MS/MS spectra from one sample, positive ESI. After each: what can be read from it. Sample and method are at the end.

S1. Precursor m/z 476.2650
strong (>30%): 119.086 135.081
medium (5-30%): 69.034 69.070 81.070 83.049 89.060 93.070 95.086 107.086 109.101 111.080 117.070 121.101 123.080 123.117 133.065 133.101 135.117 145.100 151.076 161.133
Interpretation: Tentative formulas, best first: C26H38NO7+ (100% of fragment height). Assuming C26H38NO7+: main product ions: 161.133 C12H17+, 151.076 C9H11O2+, 145.100 C11H13+, 135.117 C10H15+, 135.081 C9H11O+, 133.101 C10H13+, 133.065 C9H9O+, 123.117 C9H15+, 123.080 C8H11O+, 121.101 C9H13+, 119.086 C9H11+, 117.070 C9H9+, 111.080 C7H11O+, 109.101 C8H13+, 107.086 C8H11+, 95.086 C7H11+, 93.070 C7H9+, 83.049 C5H7O+, 81.070 C6H9+, 69.070 C5H9+, 69.034 C4H5O+. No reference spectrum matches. RT = 3.2 min

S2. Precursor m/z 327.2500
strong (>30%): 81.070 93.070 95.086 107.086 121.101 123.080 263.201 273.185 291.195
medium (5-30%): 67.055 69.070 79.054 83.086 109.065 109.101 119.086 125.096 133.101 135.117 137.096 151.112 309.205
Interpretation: Low-mass fragments fit 125.096 C8H13O+, 121.101 C9H13+, 119.086 C9H11+, 109.101 C8H13+, 109.065 C7H9O+, 107.086 C8H11+, 95.086 C7H11+, 93.070 C7H9+, 83.086 C6H11+, 81.070 C6H9+, 79.054 C6H7+, 69.070 C5H9+, 67.055 C5H7+. No confident formula. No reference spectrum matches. RT = 3.4 min

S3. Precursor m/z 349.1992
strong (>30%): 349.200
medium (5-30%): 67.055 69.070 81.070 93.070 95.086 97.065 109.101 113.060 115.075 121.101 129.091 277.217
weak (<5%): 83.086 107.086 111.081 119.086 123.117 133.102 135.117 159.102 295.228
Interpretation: C20H29O5+; most likely C20H28O5 as [M+H]+. No structure assigned. This scan alone may not settle the call. RT = 3.4 min.
Peak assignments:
  67.055 C5H7+
  69.070 C5H9+
  81.070 C6H9+
  83.086 C6H11+
  93.070 C7H9+
  95.086 C7H11+
  97.065 C6H9O+
  107.086 C8H11+
  109.101 C8H13+
  111.081 C7H11O+
  113.060 C6H9O2+
  115.075 C6H11O2+
  119.086 C9H11+
  121.101 C9H13+
  123.117 C9H15+
  129.091 C7H13O2+
  133.102 C10H13+
  135.117 C10H15+
  159.102 C8H15O3+
  277.217 C18H29O2+ (loss of C2O3)
  349.200 C20H29O5+ (precursor)

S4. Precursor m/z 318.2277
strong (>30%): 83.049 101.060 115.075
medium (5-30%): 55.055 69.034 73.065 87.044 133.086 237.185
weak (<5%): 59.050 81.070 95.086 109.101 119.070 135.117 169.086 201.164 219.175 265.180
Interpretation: Tentative composition C16H32NO5+. RT = 3.2 min.
Peak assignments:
  55.055 C4H7+
  69.034 C4H5O+
  73.065 C4H9O+
  81.070 C6H9+
  83.049 C5H7O+
  87.044 C4H7O2+
  101.060 C5H9O2+
  115.075 C6H11O2+
  133.086 C6H13O3+
  201.164 C15H21+
  219.175 C15H23O+ (loss of CH9NO4)
  237.185 C15H25O2+ (loss of CH7NO3)

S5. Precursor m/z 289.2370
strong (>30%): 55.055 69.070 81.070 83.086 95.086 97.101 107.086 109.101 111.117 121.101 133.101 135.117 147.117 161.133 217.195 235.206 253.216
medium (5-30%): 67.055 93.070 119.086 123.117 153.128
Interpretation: C16H33O4+; most likely C16H32O4 as [M+H]+. No structure assigned. RT = 3.2 min.
Peak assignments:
  55.055 C4H7+
  67.055 C5H7+
  69.070 C5H9+
  81.070 C6H9+
  83.086 C6H11+
  93.070 C7H9+
  95.086 C7H11+
  97.101 C7H13+
  107.086 C8H11+
  109.101 C8H13+
  111.117 C8H15+
  119.086 C9H11+
  121.101 C9H13+
  123.117 C9H15+
  133.101 C10H13+
  135.117 C10H15+
  147.117 C11H15+
  153.128 C10H17O+
  217.195 C16H25+ (loss of H8O4)
  235.206 C16H27O+ (loss of 3 H2O)
  253.216 C16H29O2+ (loss of 2 H2O)
Ranked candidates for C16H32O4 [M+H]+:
  10,16-dihydroxyhexadecanoic acid, O=C(O)CCCCCCCCC(O)CCCCCCO (13%)
  9,16-dihydroxy-palmitic acid, O=C(O)CCCCCCCC(O)CCCCCCCO (5%)
  11,16-dihydroxyhexadecanoic acid, O=C(O)CCCCCCCCCC(O)CCCCCO (3%)
  not listed (79%)

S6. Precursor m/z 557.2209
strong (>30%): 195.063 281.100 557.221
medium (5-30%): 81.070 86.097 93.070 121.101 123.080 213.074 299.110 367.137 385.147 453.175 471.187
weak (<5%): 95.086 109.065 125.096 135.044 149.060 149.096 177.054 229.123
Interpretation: [M+Na]+ of C24H38O13, probably CC(O)CC(=O)OC(C)CC(=O)OC(C)CC(=O)OC(C)CC(=O)OC(C)CC(=O)OC(C)CC(=O)O. Likely class: Carboxylic acids and derivatives. RT = 3.3 min.
Peak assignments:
  81.070 C6H9+
  93.070 C7H9+
  95.086 C7H11+
  109.065 C7H9O+
  121.101 C9H13+
  123.080 C8H11O+
  125.096 C8H13O+
  135.044 C8H7O2+
  149.060 C9H9O2+
  149.096 C10H13O+
  177.054 C10H9O3+
  195.063 C8H12NaO4+
  213.074 C8H14NaO5+
  229.123 C15H17O2+
  281.100 C12H18NaO6+
  299.110 C12H20NaO7+
  367.137 C16H24NaO8+
  385.147 C16H26NaO9+
  557.221 C24H38NaO13+ (precursor)
Ranked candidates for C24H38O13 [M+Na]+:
  CC(O)CC(=O)OC(C)CC(=O)OC(C)CC(=O)OC(C)CC(=O)OC(C)CC(=O)OC(C)CC(=O)O (77%)
  not listed (23%)

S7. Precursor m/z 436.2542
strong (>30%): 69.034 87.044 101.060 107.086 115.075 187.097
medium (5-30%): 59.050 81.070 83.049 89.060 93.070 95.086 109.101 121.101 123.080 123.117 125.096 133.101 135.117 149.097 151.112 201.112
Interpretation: Tentative composition C20H38NO9+. RT = 3.3 min.
Peak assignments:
  59.050 C3H7O+
  69.034 C4H5O+
  81.070 C6H9+
  83.049 C5H7O+
  87.044 C4H7O2+
  89.060 C4H9O2+
  93.070 C7H9+
  95.086 C7H11+
  101.060 C5H9O2+
  107.086 C8H11+
  109.101 C8H13+
  115.075 C6H11O2+
  121.101 C9H13+
  123.080 C8H11O+
  123.117 C9H15+
  125.096 C8H13O+
  133.101 C10H13+
  135.117 C10H15+
  149.097 C10H13O+
  151.112 C10H15O+
  187.097 C9H15O4+
  201.112 C10H17O4+

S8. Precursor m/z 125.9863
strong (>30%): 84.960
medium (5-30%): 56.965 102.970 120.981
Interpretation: Likely calcium adduct ion: CaC3H4NO2+. RT = 3.2 min

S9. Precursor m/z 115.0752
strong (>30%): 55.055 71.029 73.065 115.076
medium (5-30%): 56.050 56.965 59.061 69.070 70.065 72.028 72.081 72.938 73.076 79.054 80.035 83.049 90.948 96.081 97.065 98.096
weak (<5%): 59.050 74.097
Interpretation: Mass differences fit CH4O to 83.049, C2H2O to 73.065, CH2O2 to 69.070, C2H4O2 to 55.055. Low-mass fragments fit 83.049 C5H7O+, 73.076 C3H9N2+, 73.065 C4H9O+, 70.065 C4H8N+, 69.070 C5H9+, 59.061 C2H7N2+, 56.050 C3H6N+, 55.055 C4H7+. No confident formula. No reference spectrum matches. RT = 3.2 min

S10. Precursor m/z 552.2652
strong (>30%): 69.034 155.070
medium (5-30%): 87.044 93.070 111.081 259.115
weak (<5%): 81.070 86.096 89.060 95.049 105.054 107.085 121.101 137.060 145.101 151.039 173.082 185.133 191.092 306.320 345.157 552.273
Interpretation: [M+NH4]+ of C24H38O13, probably CC(O)CC(=O)OC(C)CC(=O)OC(C)CC(=O)OC(C)CC(=O)OC(C)CC(=O)OC(C)CC(=O)O. RT = 3.3 min.
Peak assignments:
  69.034 C4H5O+
  81.070 C6H9+
  87.044 C4H7O2+
  93.070 C7H9+
  111.081 C7H11O+
  121.101 C9H13+
  155.070 C8H11O3+
  173.082 C8H13O4+
Ranked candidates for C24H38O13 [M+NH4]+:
  CC(O)CC(=O)OC(C)CC(=O)OC(C)CC(=O)OC(C)CC(=O)OC(C)CC(=O)OC(C)CC(=O)O (75%)
  not listed (25%)

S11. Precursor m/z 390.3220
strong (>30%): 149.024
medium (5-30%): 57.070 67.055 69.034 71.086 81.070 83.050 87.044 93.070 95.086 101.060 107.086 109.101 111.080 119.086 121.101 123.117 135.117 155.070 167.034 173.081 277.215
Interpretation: C21H44NO5+; most likely C21H40O5 as [M+NH4]+. No structure assigned. This scan alone may not settle the call. RT = 3.4 min.
Peak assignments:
  57.070 C4H9+
  67.055 C5H7+
  69.034 C4H5O+
  71.086 C5H11+
  81.070 C6H9+
  83.050 C5H7O+
  87.044 C4H7O2+
  93.070 C7H9+
  95.086 C7H11+
  101.060 C5H9O2+
  107.086 C8H11+
  109.101 C8H13+
  111.080 C7H11O+
  119.086 C9H11+
  121.101 C9H13+
  123.117 C9H15+
  135.117 C10H15+
  155.070 C8H11O3+
  173.081 C8H13O4+
  277.215 C18H29O2+

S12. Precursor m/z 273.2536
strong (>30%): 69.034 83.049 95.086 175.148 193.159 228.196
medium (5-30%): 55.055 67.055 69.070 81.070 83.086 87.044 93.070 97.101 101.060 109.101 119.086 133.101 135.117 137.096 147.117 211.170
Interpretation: Mass differences fit C2H7N to 228.196. Low-mass fragments fit 109.101 C8H13+, 101.060 C5H9O2+, 97.101 C7H13+, 95.086 C7H11+, 87.044 C4H7O2+, 83.086 C6H11+, 81.070 C6H9+, 69.070 C5H9+, 69.034 C4H5O+, 67.055 C5H7+, 55.055 C4H7+. Tentative formulas, best first: C15H33N2O2+ (82% of fragment height). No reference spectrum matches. RT = 3.3 min

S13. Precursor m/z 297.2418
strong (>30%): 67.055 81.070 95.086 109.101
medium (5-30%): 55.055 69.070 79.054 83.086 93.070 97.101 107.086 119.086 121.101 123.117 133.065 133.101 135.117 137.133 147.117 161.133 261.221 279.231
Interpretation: Tentatively the lipid FA 18:1;O2 (C18H34O4, [M+H-H2O]+). RT = 3.4 min.
Peak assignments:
  55.055 C4H7+
  67.055 C5H7+
  69.070 C5H9+
  79.054 C6H7+
  81.070 C6H9+
  83.086 C6H11+
  93.070 C7H9+
  95.086 C7H11+
  97.101 C7H13+
  107.086 C8H11+
  109.101 C8H13+
  119.086 C9H11+
  121.101 C9H13+
  123.117 C9H15+
  133.065 C9H9O+
  133.101 C10H13+
  135.117 C10H15+
  137.133 C10H17+
  147.117 C11H15+
  161.133 C12H17+
  261.221 C18H29O+ (loss of 2 H2O)
  279.231 C18H31O2+ (loss of H2O)

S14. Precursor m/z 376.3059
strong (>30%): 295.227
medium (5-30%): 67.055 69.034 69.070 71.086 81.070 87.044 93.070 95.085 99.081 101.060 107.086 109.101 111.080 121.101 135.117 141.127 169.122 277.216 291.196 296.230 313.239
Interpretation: Tentative composition C20H42NO5+. RT = 3.4 min.
Peak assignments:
  67.055 C5H7+
  69.034 C4H5O+
  69.070 C5H9+
  71.086 C5H11+
  81.070 C6H9+
  87.044 C4H7O2+
  93.070 C7H9+
  95.085 C7H11+
  99.081 C6H11O+
  101.060 C5H9O2+
  107.086 C8H11+
  109.101 C8H13+
  111.080 C7H11O+
  121.101 C9H13+
  135.117 C10H15+
  141.127 C9H17O+
  169.122 C10H17O2+
  277.216 C18H29O2+ (loss of C2H13NO3)
  295.227 C18H31O3+ (loss of C2H11NO2)
  313.239 C18H33O4+ (loss of C2H9NO)
Ranked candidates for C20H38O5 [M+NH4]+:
  13,14-dihydro Prostaglandin F1-alpha, CCCCCC(O)CCC1C(O)CC(O)C1CCCCCCC(=O)O (30%)
  not listed (70%)

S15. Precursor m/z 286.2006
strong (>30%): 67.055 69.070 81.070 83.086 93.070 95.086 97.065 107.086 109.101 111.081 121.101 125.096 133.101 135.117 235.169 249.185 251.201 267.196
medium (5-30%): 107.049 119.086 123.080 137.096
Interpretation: C15H28NO4+; most likely C15H24O4 as [M+NH4]+. No structure assigned. RT = 3.4 min.
Peak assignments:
  67.055 C5H7+
  69.070 C5H9+
  81.070 C6H9+
  83.086 C6H11+
  93.070 C7H9+
  95.086 C7H11+
  97.065 C6H9O+
  107.049 C7H7O+
  107.086 C8H11+
  109.101 C8H13+
  111.081 C7H11O+
  119.086 C9H11+
  121.101 C9H13+
  123.080 C8H11O+
  125.096 C8H13O+
  133.101 C10H13+
  135.117 C10H15+
  137.096 C9H13O+

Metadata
Source given for the study: environmental samples
MS platform: Q Exactive
Preparation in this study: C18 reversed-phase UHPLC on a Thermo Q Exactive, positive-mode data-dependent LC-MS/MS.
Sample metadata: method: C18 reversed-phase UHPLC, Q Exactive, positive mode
Study: EMP 500 Metabolomics
Keywords: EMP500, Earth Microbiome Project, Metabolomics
